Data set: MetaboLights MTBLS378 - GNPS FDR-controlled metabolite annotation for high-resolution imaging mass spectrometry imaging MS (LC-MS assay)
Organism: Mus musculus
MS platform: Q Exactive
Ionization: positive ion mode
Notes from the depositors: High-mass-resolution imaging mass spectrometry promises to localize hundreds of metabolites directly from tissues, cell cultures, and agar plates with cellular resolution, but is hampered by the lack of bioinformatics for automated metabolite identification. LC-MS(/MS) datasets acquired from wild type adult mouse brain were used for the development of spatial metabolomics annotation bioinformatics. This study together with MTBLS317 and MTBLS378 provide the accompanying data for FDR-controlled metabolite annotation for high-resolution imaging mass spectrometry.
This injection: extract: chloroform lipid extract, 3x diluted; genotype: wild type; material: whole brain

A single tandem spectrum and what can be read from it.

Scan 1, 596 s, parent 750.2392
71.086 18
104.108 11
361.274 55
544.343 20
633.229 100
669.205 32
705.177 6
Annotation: By mass alone: 104.108 C5H14NO+, 71.086 C5H11+. No formula scored well. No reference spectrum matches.
